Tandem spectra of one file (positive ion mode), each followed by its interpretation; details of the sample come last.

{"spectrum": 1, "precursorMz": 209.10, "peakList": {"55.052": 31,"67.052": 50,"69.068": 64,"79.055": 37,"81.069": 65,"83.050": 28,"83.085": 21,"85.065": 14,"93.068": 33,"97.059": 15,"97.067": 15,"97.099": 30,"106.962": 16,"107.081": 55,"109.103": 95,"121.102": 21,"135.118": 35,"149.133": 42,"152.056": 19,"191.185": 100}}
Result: Likely inorganic or metal-containing ion. This scan alone may not settle the call. tR 15.0 min.

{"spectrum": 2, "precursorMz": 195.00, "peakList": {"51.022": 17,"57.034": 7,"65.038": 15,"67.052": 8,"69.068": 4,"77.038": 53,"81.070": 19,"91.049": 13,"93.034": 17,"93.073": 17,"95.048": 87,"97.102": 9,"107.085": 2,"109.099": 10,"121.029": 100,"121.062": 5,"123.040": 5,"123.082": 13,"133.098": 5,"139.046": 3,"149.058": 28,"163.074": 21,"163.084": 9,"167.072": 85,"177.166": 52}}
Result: Unknown. tR 15.0 min.

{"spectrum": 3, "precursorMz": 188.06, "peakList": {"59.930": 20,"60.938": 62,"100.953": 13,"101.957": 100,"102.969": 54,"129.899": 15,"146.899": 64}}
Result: Likely inorganic or metal-containing ion. tR 15.0 min.

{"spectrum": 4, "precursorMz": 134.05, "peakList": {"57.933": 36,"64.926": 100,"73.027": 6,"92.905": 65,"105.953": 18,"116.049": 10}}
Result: Likely inorganic or metal-containing ion. tR 15.0 min.

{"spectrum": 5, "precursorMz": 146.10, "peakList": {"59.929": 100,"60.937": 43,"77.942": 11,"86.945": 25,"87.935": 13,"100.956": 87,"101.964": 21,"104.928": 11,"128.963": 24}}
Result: Likely inorganic or metal-containing ion. tR 15.0 min.

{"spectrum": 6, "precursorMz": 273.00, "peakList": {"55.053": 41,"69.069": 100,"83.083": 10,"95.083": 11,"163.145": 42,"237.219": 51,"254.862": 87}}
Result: Likely inorganic or metal-containing ion. This scan alone may not settle the call. tR 15.0 min.

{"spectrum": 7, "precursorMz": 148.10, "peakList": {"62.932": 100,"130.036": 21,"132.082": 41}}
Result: Likely inorganic or metal-containing ion. This scan alone may not settle the call. tR 15.0 min.

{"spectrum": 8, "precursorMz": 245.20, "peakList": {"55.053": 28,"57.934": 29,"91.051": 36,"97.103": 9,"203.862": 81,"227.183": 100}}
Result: Likely inorganic or metal-containing ion. This scan alone may not settle the call. tR 15.0 min.

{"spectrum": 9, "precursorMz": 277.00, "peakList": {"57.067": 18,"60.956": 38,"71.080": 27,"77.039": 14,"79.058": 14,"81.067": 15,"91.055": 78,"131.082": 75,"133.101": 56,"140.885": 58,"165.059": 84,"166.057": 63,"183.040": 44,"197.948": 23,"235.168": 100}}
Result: Unassigned. tR 15.0 min.

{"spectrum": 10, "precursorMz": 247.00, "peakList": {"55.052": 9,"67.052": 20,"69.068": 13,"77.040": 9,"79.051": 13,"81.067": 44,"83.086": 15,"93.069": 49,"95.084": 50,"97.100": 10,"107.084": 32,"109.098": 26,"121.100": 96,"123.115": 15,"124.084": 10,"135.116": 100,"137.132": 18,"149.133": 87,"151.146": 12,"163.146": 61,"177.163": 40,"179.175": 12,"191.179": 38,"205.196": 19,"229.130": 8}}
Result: Likely inorganic or metal-containing ion. This scan alone may not settle the call. tR 15.0 min.

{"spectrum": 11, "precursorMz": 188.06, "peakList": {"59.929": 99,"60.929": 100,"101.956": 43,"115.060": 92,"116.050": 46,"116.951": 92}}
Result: Likely inorganic or metal-containing ion. This scan alone may not settle the call. tR 15.0 min.

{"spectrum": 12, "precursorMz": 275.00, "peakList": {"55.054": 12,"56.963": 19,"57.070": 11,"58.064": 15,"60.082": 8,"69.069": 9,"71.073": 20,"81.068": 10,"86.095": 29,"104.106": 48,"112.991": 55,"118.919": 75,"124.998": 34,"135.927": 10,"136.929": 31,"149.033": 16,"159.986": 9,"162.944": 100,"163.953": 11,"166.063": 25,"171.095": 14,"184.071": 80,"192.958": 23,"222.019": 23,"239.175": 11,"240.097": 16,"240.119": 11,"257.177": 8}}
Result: Low-mass fragments fit 57.070 C4H9+, 55.054 C4H7+. tR 15.0 min.

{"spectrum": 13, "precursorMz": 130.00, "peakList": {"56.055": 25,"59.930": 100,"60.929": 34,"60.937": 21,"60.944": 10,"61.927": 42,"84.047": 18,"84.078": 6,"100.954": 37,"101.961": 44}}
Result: Likely inorganic or metal-containing ion. tR 15.0 min.

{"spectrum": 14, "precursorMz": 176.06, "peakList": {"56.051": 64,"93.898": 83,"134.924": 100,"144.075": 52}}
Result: Likely inorganic or metal-containing ion. This scan alone may not settle the call. tR 15.0 min.

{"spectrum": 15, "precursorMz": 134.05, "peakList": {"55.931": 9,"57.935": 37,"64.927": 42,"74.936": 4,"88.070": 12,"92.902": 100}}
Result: Likely inorganic or metal-containing ion. tR 15.0 min.

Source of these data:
Organism or sample type: Mus musculus
MS platform: ABI Sciex 5600 TripleTOF
Study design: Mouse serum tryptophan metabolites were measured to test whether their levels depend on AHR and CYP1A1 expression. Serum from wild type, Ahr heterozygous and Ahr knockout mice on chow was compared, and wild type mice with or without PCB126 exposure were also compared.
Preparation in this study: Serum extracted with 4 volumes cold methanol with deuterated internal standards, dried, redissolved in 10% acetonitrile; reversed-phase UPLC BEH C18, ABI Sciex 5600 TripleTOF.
Genotype: wild type
Treatment: none (chow diet)
Material: serum
Sample: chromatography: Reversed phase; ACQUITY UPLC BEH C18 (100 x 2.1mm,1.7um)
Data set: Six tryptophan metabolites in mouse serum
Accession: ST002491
